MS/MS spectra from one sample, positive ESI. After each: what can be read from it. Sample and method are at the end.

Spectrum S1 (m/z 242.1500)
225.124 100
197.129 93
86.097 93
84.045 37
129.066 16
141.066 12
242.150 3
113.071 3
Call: [M+H]+ of C11H19N3O3; a weak lead is CC(C)CC1NC(=O)C(CCC(N)=O)NC1=O or something close to it. (p = 0.64). Retention 2.0 min.
Possible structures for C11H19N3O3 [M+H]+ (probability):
  CC(C)CC1NC(=O)C(CCC(N)=O)NC1=O, p=64%
  3-(5-butan-2-yl-3,6-dioxopiperazin-2-yl)propanamide, CCC(C)C1NC(=O)C(CCC(N)=O)NC1=O (in silico), p=3%
  none of these, p=33%
Peaks:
  84.045 C4H6NO+ (loss of C7H14N2O2)
  86.097 C5H12N+ (loss of C6H8N2O3)
  129.066 C5H9N2O2+ (loss of C6H11NO)
  141.066 C6H9N2O2+ (loss of C5H11NO)
  197.129 C10H17N2O2+ (loss of CH3NO)
  225.124 C11H17N2O3+ (loss of NH3)
  242.150 C11H20N3O3+ precursor

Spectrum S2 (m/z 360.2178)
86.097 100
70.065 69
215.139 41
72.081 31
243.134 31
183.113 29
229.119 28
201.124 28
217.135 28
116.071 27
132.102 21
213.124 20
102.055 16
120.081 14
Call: Fragments with one fitting formula: 132.102 C6H14NO2+, 120.081 C8H10N+, 116.071 C5H10NO2+, 102.055 C4H8NO2+, 86.097 C5H12N+, 72.081 C4H10N+, 70.065 C4H8N+. Retention 2.0 min.

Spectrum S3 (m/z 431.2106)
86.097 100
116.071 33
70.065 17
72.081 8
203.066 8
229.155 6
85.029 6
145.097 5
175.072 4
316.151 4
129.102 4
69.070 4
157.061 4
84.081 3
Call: Fragments with one fitting formula: 116.071 C5H10NO2+, 86.097 C5H12N+, 85.029 C4H5O2+, 72.081 C4H10N+, 70.065 C4H8N+. Retention 2.0 min.

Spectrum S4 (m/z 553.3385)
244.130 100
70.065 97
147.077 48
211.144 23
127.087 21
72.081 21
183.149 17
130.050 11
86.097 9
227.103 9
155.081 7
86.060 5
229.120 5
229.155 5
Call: Ranked ion formulas (unconfirmed): C31H45N4O5+ (95% of fragment height). Fragments with one fitting formula: 155.081 C7H11N2O2+, 147.077 C5H11N2O3+, 130.050 C5H8NO3+, 127.087 C6H11N2O+, 86.097 C5H12N+, 86.060 C4H8NO+, 72.081 C4H10N+, 70.065 C4H8N+. Retention 2.0 min.

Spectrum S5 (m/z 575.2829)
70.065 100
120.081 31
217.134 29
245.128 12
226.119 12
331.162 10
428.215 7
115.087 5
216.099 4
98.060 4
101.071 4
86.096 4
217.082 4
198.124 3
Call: Likely NC(=O)CCC(NC(=O)C1CCCN1C(=O)C1CCCN1C(=O)C(N)Cc1ccccc1)C(=O)NC(CO)C(=O)O or a close isomer (C27H38N6O8, [M+H]+). (p = 0.73). Retention 2.0 min.
Possible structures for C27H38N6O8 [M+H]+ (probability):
  NC(=O)CCC(NC(=O)C1CCCN1C(=O)C1CCCN1C(=O)C(N)Cc1ccccc1)C(=O)NC(CO)C(=O)O, p=73%
  none of these, p=27%
Peaks:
  70.065 C4H8N+
  98.060 C5H8NO+
  101.071 C4H9N2O+
  115.087 C5H11N2O+
  120.081 C8H10N+
  216.099 C8H14N3O4+
  217.134 C13H17N2O+
  226.119 C10H16N3O3+
  245.128 C14H17N2O2+
  331.162 C13H23N4O6+
  428.215 C18H30N5O7+ (loss of C9H9NO)

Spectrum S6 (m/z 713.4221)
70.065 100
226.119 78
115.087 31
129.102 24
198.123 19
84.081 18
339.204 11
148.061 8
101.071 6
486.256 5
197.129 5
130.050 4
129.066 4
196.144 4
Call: Likely formula C32H56N8O10 ([M+H]+, ion C32H57N8O10+). (p = 0.85). Retention 2.1 min.
Peaks:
  70.065 C4H8N+
  84.081 C5H10N+
  101.071 C4H9N2O+
  115.087 C5H11N2O+
  129.066 C5H9N2O2+
  129.102 C6H13N2O+
  130.050 C5H8NO3+
  197.129 C10H17N2O2+
  198.123 C9H16N3O2+
  226.119 C10H16N3O3+
  339.204 C17H23N8+
  486.256 C21H36N5O8+

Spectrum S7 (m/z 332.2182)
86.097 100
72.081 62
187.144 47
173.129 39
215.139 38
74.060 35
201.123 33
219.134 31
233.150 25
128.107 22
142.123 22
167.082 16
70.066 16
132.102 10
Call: Likely formula C15H29N3O5 ([M+H]+, ion C15H30N3O5+). (p = 0.99). Retention 2.1 min.
Possible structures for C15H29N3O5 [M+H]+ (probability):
  Leu-Thr-Val, CC(C)CC(N)C(=O)NC(C(=O)NC(C(=O)O)C(C)C)C(C)O, p=7%
  Val-Thr-Leu, CC(C)CC(NC(=O)C(NC(=O)C(N)C(C)C)C(C)O)C(=O)O, p=7%
  none of these, p=86%
Peaks:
  70.066 C4H8N+
  72.081 C4H10N+
  74.060 C3H8NO+
  86.097 C5H12N+
  128.107 C7H14NO+
  132.102 C6H14NO2+
  142.123 C8H16NO+ (loss of C7H14N2O4)
  167.082 C8H11N2O2+ (loss of C7H19NO3)
  173.129 C8H17N2O2+ (loss of C7H13NO3)
  187.144 C9H19N2O2+ (loss of C6H11NO3)
  201.123 C9H17N2O3+ (loss of C6H13NO2)
  215.139 C10H19N2O3+ (loss of C5H11NO2)
  219.134 C9H19N2O4+ (loss of C6H11NO)
  233.150 C10H21N2O4+ (loss of C5H9NO)

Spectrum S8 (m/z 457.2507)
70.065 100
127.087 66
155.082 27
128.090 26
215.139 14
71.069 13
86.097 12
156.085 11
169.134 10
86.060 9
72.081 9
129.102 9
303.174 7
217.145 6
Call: Ion formula probably C20H34N5O7+. The selected precursor is its M+1 isotope peak. (p = 0.66). Retention 2.1 min.

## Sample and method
Species: Bacteroides thetaiotaomicron
Mass spectrometer: Q Exactive
Preparation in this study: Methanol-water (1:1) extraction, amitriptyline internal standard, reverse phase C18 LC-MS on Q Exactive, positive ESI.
Study design: Time-course pilot of Bacteroides thetaiotaomicron grown anaerobically in diluted BHI supplemented with chemical compounds (IQ, phloretin, a reference chemical mix) at several volumes. Cultures are compared with uninoculated medium controls at 0, 6, 12 and 24 h to see microbial metabolism of the compounds.
This injection: material: culture supernatant; time: 24 h; dose: 100 uL; setting: anaerobic; strain: VPI-5482; treatment: none (BHI only); extract: methanol-water (1:1); method: C18 reverse phase, positive ESI, Q Exactive; medium: diluted BHI
Study: Bacteroides thetaiotaomicron
Tags: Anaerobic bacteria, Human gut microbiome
